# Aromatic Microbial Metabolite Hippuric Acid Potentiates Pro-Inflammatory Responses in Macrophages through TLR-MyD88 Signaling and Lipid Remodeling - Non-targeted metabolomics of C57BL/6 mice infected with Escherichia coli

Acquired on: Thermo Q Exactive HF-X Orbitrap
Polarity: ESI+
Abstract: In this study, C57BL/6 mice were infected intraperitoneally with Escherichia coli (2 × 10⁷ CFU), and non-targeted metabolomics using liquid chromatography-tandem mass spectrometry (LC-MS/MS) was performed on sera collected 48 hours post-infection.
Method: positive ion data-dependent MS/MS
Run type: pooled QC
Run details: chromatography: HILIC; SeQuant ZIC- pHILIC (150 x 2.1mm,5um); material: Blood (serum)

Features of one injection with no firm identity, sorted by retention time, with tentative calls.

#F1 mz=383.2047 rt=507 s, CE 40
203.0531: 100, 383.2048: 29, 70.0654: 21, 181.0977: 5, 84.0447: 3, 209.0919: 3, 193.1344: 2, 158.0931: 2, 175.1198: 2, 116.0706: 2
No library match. No confident formula. Small ions: 70.0654 C4H8N+. Possible markers: 70.0654 (proline immonium). The spectrum may be mixed.

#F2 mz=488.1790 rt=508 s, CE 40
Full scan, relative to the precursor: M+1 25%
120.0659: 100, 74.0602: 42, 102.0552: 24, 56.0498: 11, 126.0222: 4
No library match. Tentative formulas, best first: C21H30NO12+ (score 0.26, explains 93%). Small ions: 120.0659 C4H10NO3+, 102.0552 C4H8NO2+, 74.0602 C3H8NO+, 56.0498 C3H6N+.

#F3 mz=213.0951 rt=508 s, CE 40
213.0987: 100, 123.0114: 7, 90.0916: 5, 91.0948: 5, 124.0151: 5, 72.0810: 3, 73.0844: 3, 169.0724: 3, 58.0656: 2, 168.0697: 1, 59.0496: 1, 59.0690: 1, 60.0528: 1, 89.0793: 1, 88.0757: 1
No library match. No confident formula. Small ions: 90.0916 C4H12NO+, 88.0757 C4H10NO+, 59.0496 C3H7O+, 58.0656 C3H8N+. The spectrum may be mixed.

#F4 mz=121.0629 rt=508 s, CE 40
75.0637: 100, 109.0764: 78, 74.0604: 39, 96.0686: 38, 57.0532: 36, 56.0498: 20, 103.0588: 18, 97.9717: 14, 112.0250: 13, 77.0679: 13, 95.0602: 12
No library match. No confident formula. Small ions: 74.0604 C3H8NO+, 56.0498 C3H6N+. The spectrum may be mixed.

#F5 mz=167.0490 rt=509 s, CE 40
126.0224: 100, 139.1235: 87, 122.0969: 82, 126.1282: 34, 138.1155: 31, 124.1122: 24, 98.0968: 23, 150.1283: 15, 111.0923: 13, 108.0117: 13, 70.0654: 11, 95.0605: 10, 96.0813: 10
Ion formula C4H11N2O3S+; adduct and structure open. Another ion of the same compound would help confirm this. The spectrum may be mixed.

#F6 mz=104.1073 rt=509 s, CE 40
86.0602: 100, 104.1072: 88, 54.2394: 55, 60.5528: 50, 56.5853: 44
Tentative composition C5H14NO+. This scan alone may not settle the call. Some main peaks are unassigned, so the spectrum may be mixed. The spectrum may be mixed.

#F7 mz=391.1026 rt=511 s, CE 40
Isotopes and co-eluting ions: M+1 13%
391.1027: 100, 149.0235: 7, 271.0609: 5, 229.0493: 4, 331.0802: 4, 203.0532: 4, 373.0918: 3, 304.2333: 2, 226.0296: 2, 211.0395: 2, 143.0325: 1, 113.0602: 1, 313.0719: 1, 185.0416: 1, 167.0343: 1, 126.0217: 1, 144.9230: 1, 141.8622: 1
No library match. Tentative formulas, best first: C13H20N4O8P+ (score 0.47, explains 75%). Mass differences fit H2O to 373.0918, C6H10O5 to 229.0493, C6H12O6 to 211.0395. Small ions: 113.0602 C6H9O2+.

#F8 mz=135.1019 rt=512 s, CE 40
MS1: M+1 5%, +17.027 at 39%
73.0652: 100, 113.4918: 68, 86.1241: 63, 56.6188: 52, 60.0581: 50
Ion formula C6H15O3+; adduct and structure open. Another ion of the same compound would help confirm this.
